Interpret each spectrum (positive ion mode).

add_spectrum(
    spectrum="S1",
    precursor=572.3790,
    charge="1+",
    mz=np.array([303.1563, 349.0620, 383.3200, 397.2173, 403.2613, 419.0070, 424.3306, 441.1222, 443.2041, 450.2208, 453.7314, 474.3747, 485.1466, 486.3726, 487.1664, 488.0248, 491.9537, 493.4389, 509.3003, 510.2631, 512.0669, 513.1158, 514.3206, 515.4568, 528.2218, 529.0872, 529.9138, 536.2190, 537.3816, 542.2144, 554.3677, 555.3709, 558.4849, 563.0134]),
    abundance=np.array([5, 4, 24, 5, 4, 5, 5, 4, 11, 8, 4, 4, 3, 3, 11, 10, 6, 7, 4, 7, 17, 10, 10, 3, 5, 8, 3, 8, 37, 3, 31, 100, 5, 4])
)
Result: Best ion formula, uncertain: C30H54NO9+. This ion alone may not settle the call. Some main peaks are unassigned, so the spectrum may be mixed. tR 7.9 min.

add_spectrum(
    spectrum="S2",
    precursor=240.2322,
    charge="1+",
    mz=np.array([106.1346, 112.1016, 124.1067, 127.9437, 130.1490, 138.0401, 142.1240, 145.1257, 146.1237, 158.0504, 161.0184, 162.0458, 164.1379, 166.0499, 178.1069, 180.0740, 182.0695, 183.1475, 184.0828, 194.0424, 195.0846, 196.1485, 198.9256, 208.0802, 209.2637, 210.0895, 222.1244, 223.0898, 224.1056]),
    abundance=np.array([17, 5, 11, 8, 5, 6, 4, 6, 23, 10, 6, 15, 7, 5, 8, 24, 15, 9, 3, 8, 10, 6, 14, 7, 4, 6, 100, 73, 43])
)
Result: Best ion formula, uncertain: C15H30NO+. Some main peaks are unassigned, so the spectrum may be mixed. tR 7.9 min.

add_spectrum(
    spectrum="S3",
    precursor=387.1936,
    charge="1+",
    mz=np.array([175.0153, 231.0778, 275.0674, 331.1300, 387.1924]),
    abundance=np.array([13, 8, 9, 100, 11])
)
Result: Mass differences fit C4H8 to 331.1300. Tentative formulas, best first: C19H32O6P+, score 0.50. If right, neutral C19H31O6P, [M+H]+. Assuming C19H32O6P+: peaks explained: 331.1300 C15H24O6P+, 275.0674 C11H16O6P+, 231.0778 C10H16O4P+, 175.0153 C6H8O4P+. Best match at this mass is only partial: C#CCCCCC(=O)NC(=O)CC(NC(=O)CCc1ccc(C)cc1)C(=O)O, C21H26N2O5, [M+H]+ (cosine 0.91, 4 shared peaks). tR 8.0 min.

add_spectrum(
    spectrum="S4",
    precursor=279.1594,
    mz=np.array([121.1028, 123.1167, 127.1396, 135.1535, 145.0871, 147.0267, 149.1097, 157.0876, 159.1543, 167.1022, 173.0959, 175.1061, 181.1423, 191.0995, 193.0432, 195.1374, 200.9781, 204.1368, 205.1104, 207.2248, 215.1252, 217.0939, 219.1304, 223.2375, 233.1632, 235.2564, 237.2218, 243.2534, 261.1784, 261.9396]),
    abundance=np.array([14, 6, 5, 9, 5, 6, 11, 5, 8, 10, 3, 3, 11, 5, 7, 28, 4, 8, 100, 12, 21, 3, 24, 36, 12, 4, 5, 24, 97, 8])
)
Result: Composition C16H23O4+; not identified further. This scan alone may not settle the call. Some main peaks are unassigned, so the spectrum may be mixed. tR 8.1 min.

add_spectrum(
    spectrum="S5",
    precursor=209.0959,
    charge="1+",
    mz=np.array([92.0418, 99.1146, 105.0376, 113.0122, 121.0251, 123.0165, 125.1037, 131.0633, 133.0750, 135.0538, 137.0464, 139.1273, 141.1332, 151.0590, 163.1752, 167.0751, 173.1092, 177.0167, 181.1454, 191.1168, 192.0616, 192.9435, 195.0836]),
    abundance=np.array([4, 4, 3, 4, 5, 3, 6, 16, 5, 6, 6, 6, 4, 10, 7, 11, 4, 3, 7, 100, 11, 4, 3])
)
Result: Composition C15H13O+; not identified further. This scan alone may not settle the call. Some main peaks are unassigned, so the spectrum may be mixed. tR 8.2 min.

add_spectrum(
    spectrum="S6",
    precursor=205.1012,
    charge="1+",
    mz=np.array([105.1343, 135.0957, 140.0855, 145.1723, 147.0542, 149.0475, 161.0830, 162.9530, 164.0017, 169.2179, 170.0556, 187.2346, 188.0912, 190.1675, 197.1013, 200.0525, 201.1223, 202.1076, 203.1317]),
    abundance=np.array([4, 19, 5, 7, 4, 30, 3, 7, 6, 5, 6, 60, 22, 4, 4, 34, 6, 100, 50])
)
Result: Best ion formula, uncertain: C16H13+. This ion alone may not settle the call. Some main peaks are unassigned, so the spectrum may be mixed. tR 8.4 min.

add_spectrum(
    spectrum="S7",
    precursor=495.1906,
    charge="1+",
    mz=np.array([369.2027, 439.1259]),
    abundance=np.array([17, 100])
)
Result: Tentative formulas, best first: C21H37O9P2+, score 0.69. If right, neutral C21H36O9P2, [M+H]+. tR 8.4 min.

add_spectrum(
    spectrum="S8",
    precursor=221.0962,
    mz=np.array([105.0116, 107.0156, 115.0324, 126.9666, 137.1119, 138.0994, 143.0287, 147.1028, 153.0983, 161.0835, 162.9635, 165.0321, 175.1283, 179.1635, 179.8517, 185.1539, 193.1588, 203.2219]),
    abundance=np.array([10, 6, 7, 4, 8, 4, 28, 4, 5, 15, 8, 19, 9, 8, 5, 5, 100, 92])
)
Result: Composition C16H13O+; not identified further. This scan alone may not settle the call. Some main peaks are unassigned, so the spectrum may be mixed. tR 8.7 min.

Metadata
Species: Homo sapiens
Mass spectrometer: LTQ Orbitrap Velos
Method: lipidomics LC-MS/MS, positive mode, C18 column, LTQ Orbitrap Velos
Treatment: mock infection
Extract: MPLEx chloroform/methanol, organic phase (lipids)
Time: 12 h
Material: cultured lung cells, lipid extract
Strain: Calu-3
Dataset: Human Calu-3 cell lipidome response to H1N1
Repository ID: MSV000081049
